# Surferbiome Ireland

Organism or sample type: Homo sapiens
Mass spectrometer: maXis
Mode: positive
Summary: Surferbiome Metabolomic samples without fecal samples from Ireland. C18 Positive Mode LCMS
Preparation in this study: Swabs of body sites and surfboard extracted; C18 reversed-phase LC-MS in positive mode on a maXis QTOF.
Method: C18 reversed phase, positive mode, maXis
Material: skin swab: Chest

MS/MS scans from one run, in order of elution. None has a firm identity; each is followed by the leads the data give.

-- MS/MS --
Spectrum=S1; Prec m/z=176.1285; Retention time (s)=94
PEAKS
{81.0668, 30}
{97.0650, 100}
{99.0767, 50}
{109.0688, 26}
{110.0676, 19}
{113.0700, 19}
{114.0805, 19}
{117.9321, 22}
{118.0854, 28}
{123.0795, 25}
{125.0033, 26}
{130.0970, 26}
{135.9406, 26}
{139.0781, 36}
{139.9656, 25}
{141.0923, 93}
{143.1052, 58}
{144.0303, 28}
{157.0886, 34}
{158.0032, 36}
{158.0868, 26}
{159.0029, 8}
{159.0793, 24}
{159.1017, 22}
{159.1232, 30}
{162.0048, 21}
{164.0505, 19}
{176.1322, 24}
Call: Composition C8H18NO3+; not identified further. Much of the strong signal is not assigned to this ion.

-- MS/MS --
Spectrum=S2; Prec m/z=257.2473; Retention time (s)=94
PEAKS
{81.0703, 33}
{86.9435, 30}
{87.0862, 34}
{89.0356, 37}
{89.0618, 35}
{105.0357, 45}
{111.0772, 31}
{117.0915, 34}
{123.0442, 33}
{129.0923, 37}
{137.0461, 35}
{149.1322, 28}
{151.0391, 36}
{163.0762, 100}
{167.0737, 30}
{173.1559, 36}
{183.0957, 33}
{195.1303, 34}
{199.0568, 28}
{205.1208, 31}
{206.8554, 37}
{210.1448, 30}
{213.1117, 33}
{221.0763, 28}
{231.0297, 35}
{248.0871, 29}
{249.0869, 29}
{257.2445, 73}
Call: Small ions: 117.0915 C6H13O2+. Formula: undetermined. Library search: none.

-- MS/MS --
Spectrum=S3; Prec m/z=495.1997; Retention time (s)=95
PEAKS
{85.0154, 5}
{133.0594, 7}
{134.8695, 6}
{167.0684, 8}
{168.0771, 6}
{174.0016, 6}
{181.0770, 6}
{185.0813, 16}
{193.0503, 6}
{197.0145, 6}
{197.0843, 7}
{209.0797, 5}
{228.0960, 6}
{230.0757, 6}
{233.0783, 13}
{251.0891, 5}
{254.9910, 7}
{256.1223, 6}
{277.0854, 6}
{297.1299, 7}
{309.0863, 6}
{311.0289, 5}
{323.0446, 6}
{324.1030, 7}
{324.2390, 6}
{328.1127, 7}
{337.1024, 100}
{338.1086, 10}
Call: Formula: undetermined. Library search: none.

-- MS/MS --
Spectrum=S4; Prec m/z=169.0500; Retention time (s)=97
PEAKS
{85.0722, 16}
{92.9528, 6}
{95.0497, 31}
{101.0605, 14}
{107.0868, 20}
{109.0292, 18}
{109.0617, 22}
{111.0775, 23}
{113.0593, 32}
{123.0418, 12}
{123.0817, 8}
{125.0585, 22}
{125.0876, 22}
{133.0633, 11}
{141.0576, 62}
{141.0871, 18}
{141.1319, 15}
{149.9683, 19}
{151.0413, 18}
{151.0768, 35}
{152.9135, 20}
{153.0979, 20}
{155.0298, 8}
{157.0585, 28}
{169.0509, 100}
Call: Ion C8H9O4+, likely [M+H]+ of C8H8O4; structure open.

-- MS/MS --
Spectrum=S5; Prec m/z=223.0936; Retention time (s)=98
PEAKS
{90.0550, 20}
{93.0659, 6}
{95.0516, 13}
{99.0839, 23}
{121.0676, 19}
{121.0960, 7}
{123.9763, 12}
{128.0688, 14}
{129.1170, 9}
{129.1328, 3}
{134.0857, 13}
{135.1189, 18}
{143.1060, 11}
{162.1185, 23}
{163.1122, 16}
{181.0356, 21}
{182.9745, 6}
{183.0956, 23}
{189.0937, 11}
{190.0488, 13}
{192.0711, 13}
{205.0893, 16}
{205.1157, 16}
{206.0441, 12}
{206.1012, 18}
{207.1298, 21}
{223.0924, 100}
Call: Small ions: 90.0550 C3H8NO2+. Formula: undetermined. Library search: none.

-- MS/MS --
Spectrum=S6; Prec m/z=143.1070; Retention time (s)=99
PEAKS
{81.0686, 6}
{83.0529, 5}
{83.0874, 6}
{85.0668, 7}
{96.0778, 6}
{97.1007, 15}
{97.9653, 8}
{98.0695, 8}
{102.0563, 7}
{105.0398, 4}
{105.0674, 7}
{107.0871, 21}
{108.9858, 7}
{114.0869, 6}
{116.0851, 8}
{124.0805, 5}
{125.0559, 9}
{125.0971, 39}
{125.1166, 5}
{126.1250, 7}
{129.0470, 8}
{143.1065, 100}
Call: Composition C8H15O2+; not identified further.

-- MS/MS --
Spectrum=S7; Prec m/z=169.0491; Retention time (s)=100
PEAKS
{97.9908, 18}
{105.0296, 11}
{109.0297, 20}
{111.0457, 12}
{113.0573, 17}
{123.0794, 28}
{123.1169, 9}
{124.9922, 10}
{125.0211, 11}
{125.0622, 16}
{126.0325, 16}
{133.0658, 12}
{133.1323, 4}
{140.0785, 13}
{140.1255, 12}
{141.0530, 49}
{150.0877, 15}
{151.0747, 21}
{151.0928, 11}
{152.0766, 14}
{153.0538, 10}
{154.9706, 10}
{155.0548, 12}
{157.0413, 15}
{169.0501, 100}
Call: Composition C8H9O4+; not identified further. This scan alone may not settle the call.

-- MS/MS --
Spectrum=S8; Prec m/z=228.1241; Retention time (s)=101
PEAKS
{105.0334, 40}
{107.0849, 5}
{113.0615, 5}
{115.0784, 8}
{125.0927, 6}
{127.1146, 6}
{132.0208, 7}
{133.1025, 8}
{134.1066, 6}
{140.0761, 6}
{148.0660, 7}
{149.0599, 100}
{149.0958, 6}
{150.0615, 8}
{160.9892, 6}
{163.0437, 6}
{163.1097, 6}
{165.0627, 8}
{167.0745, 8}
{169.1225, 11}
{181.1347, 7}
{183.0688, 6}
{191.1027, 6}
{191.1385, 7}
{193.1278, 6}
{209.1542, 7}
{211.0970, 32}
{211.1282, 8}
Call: Best ion formula, uncertain: C11H18NO4+. Confidence 0.90.
Structure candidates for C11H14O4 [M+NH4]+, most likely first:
  0.20 2-(2-Hydroxyethoxy)ethyl benzoate, O=C(OCCOCCO)c1ccccc1
  0.80 not listed
Annotated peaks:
  m/z 105.0334 C7H5O+
  m/z 107.0849 C8H11+
  m/z 149.0599 C9H9O2+
  m/z 149.0958 C10H13O+
  m/z 169.1225 C10H17O2+
  m/z 211.0970 C11H15O4+

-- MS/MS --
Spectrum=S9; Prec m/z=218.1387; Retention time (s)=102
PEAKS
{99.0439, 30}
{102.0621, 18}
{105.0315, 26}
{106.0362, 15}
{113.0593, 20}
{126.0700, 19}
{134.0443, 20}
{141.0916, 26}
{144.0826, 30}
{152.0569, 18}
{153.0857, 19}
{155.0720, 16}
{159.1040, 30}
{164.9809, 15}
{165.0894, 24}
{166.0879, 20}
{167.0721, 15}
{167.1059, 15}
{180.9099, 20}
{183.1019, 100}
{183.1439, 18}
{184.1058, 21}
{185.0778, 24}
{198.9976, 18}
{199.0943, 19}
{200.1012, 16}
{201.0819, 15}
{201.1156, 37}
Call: Composition C10H20NO4+; not identified further. Much of the strong signal is not assigned to this ion.

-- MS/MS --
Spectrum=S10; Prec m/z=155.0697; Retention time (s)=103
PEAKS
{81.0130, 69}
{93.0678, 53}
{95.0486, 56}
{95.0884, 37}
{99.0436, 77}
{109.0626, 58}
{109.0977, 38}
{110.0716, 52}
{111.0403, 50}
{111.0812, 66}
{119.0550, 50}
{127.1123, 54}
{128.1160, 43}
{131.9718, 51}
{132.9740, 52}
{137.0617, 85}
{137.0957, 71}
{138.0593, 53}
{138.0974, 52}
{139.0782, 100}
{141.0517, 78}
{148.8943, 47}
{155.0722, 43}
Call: Composition C8H11O3+; not identified further. This scan alone may not settle the call. Much of the strong signal is not assigned to this ion.

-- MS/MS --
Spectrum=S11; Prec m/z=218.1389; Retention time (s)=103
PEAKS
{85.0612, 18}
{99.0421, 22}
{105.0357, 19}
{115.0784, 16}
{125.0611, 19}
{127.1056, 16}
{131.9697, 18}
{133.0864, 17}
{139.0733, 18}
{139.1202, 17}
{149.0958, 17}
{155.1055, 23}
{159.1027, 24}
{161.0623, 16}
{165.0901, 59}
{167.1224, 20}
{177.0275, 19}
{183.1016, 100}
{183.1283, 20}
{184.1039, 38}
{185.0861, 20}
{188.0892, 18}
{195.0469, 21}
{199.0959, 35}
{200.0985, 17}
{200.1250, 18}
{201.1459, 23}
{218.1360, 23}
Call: Composition C10H20NO4+; not identified further. Much of the strong signal is not assigned to this ion.

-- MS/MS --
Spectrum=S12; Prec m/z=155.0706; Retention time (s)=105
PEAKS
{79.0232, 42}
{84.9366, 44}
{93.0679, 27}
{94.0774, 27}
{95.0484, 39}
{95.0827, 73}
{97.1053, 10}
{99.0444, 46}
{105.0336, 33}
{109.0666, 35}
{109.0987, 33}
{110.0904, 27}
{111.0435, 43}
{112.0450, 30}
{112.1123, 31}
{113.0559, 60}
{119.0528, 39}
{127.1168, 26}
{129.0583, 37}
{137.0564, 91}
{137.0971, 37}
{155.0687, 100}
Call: Losses from the precursor: C2H4O2 to 95.0484. Small ions: 99.0444 C5H7O2+. Formula: undetermined. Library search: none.

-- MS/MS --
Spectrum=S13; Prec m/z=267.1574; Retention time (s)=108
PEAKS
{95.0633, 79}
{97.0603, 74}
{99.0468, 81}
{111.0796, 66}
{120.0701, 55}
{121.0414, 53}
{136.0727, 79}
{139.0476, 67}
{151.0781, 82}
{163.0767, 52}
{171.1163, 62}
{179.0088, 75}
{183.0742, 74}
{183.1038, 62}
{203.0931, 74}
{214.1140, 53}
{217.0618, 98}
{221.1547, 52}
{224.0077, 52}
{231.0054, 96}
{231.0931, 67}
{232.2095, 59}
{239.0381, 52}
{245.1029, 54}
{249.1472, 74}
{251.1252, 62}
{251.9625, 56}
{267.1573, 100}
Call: Best ion formula, uncertain: C13H24NaO4+. This scan alone may not settle the call. Much of the strong signal is not assigned to this ion.

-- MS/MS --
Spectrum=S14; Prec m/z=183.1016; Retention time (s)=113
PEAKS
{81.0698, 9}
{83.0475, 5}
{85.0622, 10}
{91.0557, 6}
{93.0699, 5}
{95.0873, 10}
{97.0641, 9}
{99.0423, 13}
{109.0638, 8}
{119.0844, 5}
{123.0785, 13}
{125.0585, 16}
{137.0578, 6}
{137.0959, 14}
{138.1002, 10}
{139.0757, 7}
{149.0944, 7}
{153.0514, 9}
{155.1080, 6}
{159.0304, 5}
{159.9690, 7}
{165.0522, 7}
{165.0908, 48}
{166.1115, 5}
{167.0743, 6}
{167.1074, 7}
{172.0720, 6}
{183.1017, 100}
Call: Composition C10H15O3+; not identified further. This scan alone may not settle the call.

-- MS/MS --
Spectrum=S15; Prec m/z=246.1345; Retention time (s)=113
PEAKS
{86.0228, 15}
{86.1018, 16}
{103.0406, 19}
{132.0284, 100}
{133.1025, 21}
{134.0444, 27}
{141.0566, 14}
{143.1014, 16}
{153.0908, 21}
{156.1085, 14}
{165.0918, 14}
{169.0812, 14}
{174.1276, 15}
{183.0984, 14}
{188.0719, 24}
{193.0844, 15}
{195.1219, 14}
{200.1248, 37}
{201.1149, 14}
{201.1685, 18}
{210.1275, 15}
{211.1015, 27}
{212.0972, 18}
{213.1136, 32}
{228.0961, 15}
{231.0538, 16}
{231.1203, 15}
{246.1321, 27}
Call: Best ion formula, uncertain: C11H20NO5+. Much of the strong signal is not assigned to this ion.

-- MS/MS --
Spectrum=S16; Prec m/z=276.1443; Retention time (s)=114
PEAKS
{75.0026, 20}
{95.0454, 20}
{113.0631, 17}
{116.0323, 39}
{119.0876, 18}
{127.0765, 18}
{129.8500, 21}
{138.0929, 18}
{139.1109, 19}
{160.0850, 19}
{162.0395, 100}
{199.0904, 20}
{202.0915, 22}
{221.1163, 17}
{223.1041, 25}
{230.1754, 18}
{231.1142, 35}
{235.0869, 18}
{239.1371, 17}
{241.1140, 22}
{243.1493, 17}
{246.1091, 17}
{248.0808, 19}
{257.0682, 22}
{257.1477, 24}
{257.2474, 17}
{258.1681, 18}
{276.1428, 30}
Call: Best ion formula, uncertain: C12H22NO6+. This spectrum alone may not be enough to confirm it. Much of the strong signal is not assigned to this ion.

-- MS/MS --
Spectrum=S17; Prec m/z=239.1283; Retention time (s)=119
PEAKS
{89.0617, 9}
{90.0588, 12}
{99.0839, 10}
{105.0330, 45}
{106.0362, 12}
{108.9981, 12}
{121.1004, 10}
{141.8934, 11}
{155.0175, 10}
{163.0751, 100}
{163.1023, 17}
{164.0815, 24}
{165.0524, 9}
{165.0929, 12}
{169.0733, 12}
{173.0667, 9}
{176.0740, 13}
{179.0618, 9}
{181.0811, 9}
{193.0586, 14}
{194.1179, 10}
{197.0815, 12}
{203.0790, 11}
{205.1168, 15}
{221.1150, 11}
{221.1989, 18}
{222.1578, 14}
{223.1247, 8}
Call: Ion C13H19O4+, likely [M+H]+ of C13H18O4; structure open.

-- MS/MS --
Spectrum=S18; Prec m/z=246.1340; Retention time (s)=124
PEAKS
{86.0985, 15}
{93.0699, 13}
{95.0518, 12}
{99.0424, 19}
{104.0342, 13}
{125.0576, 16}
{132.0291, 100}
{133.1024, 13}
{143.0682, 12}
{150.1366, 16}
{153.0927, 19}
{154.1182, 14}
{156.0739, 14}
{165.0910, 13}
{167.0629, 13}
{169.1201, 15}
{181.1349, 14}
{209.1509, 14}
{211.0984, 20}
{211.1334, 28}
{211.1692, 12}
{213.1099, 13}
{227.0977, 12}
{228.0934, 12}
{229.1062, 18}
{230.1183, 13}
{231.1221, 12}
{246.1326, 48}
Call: Best ion formula, uncertain: C11H20NO5+. Much of the strong signal is not assigned to this ion.

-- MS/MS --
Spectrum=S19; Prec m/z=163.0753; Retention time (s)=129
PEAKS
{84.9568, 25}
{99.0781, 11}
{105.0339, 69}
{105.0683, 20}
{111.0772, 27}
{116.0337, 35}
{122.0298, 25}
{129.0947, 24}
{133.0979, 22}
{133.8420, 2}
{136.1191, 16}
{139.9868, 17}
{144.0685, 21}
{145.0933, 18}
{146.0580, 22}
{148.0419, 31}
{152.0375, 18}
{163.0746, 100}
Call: Ion C10H11O2+, likely [M+H]+ of C10H10O2; structure open. Much of the strong signal is not assigned to this ion.
